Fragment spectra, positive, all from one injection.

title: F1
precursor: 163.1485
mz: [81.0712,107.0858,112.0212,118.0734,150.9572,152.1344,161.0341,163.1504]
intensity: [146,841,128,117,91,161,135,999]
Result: Losses from the precursor: C4H8 to 107.0858. Fragments with one fitting formula: 107.0858 C8H11+. Tentative formulas, best first: C12H19+, score 0.23. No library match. RT 8.4 min.

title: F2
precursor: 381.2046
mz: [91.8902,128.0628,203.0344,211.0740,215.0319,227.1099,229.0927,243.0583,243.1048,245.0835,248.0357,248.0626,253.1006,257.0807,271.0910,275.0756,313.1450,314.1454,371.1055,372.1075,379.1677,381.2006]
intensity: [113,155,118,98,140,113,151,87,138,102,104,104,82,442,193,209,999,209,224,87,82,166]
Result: Best ion formula, uncertain: C24H29O4+. This scan alone may not settle the call. RT 8.5 min.

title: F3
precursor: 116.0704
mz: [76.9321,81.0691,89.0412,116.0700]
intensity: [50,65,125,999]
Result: Best ion formula, uncertain: C5H10NO2+. RT 8.5 min.

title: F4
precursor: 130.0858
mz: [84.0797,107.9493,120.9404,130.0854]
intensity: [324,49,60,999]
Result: Best ion formula, uncertain: C6H12NO2+. Estimated probability 0.68. RT 8.5 min.
Assigned peaks: 130.0854 C6H12NO2+ precursor | 84.0797 C5H10N+ (CH2O2 lost)

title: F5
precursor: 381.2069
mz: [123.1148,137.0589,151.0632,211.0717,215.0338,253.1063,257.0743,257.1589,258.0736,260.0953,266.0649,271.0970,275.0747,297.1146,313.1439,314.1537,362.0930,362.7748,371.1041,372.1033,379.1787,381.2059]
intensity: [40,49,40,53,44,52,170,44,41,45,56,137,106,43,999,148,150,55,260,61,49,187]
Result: Ion C24H29O4+, likely [M+H]+ of C24H28O4; structure open. This scan alone may not settle the call. Estimated probability 0.73. RT 8.5 min.
Assigned peaks: 381.2059 C24H29O4+ precursor | 313.1439 C19H21O4+ (C5H8 lost) | 271.0970 C16H15O4+ (C8H14 lost) | 215.0338 C12H7O4+ (C12H22 lost) | 137.0589 C8H9O2+

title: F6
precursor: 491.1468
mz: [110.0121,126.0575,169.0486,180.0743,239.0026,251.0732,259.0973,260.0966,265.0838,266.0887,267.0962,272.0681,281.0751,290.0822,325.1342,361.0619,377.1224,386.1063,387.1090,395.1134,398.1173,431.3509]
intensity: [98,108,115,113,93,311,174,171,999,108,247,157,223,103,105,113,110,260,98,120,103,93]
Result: Best ion formula, uncertain: C26H28KO7+. Another ion of the same compound would help confirm this. Estimated probability 0.52. RT 8.5 min.
Assigned peaks: 395.1134 C22H19O7+ (C4H9K lost) | 361.0619 C23H14KO2+ (C3H14O5 lost) | 325.1342 C22H22K+ (C4H6O7 lost) | 272.0681 C15H12O5+• | 265.0838 C12H18KO4+ | 260.0966 C17H17K+• | 259.0973 C15H15O4+ | 169.0486 C8H9O4+

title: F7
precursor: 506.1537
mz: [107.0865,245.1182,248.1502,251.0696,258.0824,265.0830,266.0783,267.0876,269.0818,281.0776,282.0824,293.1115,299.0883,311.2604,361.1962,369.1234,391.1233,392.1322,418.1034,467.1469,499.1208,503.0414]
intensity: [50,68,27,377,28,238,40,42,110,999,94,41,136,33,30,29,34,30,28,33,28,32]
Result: Tentative formulas, best first: C24H25N3NaO8+, score 0.13. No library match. RT 8.5 min.

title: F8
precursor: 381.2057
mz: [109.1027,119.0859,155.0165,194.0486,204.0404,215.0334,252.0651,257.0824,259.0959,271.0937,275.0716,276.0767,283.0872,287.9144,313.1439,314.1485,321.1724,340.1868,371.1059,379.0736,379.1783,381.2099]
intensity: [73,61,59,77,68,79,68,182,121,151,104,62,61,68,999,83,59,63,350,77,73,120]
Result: Ion C24H29O4+, likely [M+H]+ of C24H28O4; structure open. Class: Coumarins and derivatives. This scan alone may not settle the call. Estimated probability 0.81. RT 8.5 min.
Possible structures for C24H28O4 [M+H]+ (probability): Ponfolin, C=CC(C)(C)Oc1c2c(c(C(C)(C)C=C)c3oc(=O)ccc13)OC(C)(C)C=C2 0.39 | Clausarin, C=CC(C)(C)c1cc2c(O)c3c(c(C(C)(C)C=C)c2oc1=O)OC(C)(C)C=C3 0.05 | other 0.56
Assigned peaks: 381.2099 C24H29O4+ precursor | 313.1439 C19H21O4+ (C5H8 lost) | 259.0959 C15H15O4+ (C9H14 lost) | 215.0334 C12H7O4+ (C12H22 lost) | 119.0859 C9H11+

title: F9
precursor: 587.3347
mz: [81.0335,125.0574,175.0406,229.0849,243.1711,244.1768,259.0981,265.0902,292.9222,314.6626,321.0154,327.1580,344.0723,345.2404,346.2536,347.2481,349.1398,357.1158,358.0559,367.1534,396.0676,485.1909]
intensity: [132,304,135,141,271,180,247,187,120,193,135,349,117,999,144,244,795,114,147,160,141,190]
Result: Ion C35H48NaO6+, likely [M+Na]+ of C35H48O6; structure open. This scan alone may not settle the call. Estimated probability 0.82. RT 8.5 min.
Assigned peaks: 367.1534 C22H23O5+ | 349.1398 C20H22NaO4+ | 243.1711 C15H24NaO+ | 229.0849 C14H13O3+ | 125.0574 C5H10NaO2+ | 81.0335 C5H5O+

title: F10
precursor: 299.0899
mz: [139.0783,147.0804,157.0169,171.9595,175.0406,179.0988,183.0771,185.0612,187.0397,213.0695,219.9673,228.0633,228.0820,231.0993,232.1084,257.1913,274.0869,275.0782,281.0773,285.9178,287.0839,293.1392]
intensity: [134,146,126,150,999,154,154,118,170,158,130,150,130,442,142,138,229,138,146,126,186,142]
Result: Best ion formula, uncertain: C15H16NaO5+. This scan alone may not settle the call. RT 8.6 min.

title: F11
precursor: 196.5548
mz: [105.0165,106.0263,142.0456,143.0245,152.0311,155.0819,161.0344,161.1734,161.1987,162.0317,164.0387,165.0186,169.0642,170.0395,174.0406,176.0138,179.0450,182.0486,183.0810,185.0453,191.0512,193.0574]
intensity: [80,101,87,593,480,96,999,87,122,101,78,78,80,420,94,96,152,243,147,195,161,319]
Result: No formula scored well. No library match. RT 8.6 min.

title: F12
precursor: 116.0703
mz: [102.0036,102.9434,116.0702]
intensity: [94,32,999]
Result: Best ion formula, uncertain: C5H10NO2+. This scan alone may not settle the call. RT 8.6 min.

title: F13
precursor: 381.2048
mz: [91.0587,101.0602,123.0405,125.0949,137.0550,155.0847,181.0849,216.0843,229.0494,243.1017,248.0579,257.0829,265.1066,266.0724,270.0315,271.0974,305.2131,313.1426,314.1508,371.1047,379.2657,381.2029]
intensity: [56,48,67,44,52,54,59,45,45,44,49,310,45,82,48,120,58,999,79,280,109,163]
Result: [M+H]+ of C24H28O4; a weak lead is Clausarin, C=CC(C)(C)c1cc2c(O)c3c(c(C(C)(C)C=C)c2oc1=O)OC(C)(C)C=C3 or something close to it. This scan alone may not settle the call. Estimated probability 0.69. RT 8.6 min.
Possible structures for C24H28O4 [M+H]+ (probability): Clausarin, C=CC(C)(C)c1cc2c(O)c3c(c(C(C)(C)C=C)c2oc1=O)OC(C)(C)C=C3 0.35 | Kinocoumarin, C=CC(C)(C)C1=Cc2c(c(C(C)(C)C=C)c3oc(=O)ccc3c2O)OC1(C)C 0.10 | C=CC(C)(C)c1cc2c3c(c4c(c2oc1=O)C(C)(C)C(C)O4)C=CC(C)(C)O3 0.05 | other 0.50
Assigned peaks: 381.2029 C24H29O4+ precursor | 313.1426 C19H21O4+ (C5H8 lost) | 271.0974 C16H15O4+ (C8H14 lost) | 243.1017 C15H15O3+ (C9H14O lost) | 229.0494 C13H9O4+ (C11H20 lost) | 181.0849 C10H13O3+ | 155.0847 C12H11+ | 101.0602 C5H9O2+

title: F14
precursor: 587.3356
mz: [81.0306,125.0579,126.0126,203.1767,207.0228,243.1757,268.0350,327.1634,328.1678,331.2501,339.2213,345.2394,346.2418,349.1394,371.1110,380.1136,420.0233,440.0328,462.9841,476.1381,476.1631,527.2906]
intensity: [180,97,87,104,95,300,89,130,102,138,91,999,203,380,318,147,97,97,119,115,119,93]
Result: Ion C35H48NaO6+, likely [M+Na]+ of C35H48O6; structure open. This scan alone may not settle the call. Estimated probability 0.82. RT 8.6 min.
Assigned peaks: 349.1394 C20H22NaO4+ | 345.2394 C20H34NaO3+ | 328.1678 C20H24O4+• | 125.0579 C5H10NaO2+ | 81.0306 C3H6NaO+

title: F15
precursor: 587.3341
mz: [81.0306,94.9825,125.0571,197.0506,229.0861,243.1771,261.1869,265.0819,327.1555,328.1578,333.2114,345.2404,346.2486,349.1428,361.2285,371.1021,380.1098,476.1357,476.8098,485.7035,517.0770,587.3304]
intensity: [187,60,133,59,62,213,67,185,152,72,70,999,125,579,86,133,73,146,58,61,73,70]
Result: Ion C35H48NaO6+, likely [M+Na]+ of C35H48O6; structure open. Estimated probability 0.83. RT 8.6 min.
Assigned peaks: 587.3304 C35H48NaO6+ precursor | 349.1428 C22H21O4+ | 327.1555 C18H24NaO4+ | 265.0819 C15H14NaO3+ | 229.0861 C14H13O3+ | 125.0571 C5H10NaO2+ | 81.0306 C3H6NaO+

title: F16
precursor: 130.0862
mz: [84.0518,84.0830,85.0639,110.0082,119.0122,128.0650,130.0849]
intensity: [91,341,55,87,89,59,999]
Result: Ion formula C6H12NO2+; adduct and structure open. RT 8.6 min.

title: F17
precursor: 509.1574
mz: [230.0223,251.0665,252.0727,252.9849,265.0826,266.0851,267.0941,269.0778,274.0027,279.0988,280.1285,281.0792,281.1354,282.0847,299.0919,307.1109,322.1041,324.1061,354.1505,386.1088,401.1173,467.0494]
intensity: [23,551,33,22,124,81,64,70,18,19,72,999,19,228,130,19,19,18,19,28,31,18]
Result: Ion C29H26NaO7+, likely [M+Na]+ of C29H26O7; structure open. This scan alone may not settle the call. Estimated probability 0.82. RT 8.7 min.
Assigned peaks: 299.0919 C17H15O5+ | 269.0778 C14H14NaO4+ | 265.0826 C15H14NaO3+ | 251.0665 C14H12NaO3+

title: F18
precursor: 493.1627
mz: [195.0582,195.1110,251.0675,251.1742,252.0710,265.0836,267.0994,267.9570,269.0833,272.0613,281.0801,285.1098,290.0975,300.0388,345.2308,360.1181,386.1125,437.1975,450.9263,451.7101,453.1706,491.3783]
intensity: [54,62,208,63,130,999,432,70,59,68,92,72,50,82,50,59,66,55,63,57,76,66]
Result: Ion C29H26NaO6+, likely [M+Na]+ of C29H26O6; structure open. This scan alone may not settle the call. Estimated probability 0.72. RT 8.7 min.
Assigned peaks: 453.1706 C29H25O5+ (HNaO lost) | 285.1098 C15H18NaO4+ | 281.0801 C17H13O4+ | 267.0994 C15H16NaO3+ | 265.0836 C15H14NaO3+ | 251.0675 C14H12NaO3+

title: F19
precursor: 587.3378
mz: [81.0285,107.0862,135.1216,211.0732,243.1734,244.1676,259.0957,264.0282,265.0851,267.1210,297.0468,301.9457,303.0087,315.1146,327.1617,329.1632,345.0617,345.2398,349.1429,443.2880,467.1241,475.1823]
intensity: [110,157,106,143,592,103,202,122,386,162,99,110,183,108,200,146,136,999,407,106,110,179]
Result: Ion C35H48NaO6+, likely [M+Na]+ of C35H48O6; structure open. This scan alone may not settle the call. Estimated probability 0.79. RT 8.7 min.
Assigned peaks: 349.1429 C22H21O4+ | 345.2398 C20H34NaO3+ | 267.1210 C12H20NaO5+ | 265.0851 C17H13O3+ | 259.0957 C15H15O4+ | 243.1734 C17H23O+ | 211.0732 C12H12NaO2+ | 107.0862 C8H11+

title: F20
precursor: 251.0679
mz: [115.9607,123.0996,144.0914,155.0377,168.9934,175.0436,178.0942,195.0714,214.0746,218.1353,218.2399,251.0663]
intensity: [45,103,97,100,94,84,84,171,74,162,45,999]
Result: Best ion formula, uncertain: C14H12NaO3+. This scan alone may not settle the call. RT 8.7 min.

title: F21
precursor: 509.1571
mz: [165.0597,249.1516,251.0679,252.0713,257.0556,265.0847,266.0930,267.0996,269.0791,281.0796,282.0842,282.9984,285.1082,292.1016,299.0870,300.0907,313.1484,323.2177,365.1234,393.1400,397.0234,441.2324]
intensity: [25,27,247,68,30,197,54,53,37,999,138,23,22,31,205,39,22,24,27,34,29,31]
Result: Likely metal adduct ion. Estimated probability 0.57. RT 8.7 min.

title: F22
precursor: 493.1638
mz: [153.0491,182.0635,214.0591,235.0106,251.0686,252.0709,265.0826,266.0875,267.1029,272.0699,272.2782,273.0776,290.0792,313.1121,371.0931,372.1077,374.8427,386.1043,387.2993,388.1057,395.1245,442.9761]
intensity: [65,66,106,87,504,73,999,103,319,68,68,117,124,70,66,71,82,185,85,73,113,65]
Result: Best ion formula, uncertain: C29H26NaO6+. This scan alone may not settle the call. Estimated probability 0.70. RT 8.7 min.
Assigned peaks: 395.1245 C24H20NaO4+ (C5H6O2 lost) | 371.0931 C23H15O5+ (C6H11NaO lost) | 290.0792 C15H14O6+• | 265.0826 C15H14NaO3+ | 251.0686 C14H12NaO3+ | 214.0591 C11H11NaO3+•

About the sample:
Mass spectrometer: maXis 4G
Run type: blank
Method: maXis 4G LC-MS
Study: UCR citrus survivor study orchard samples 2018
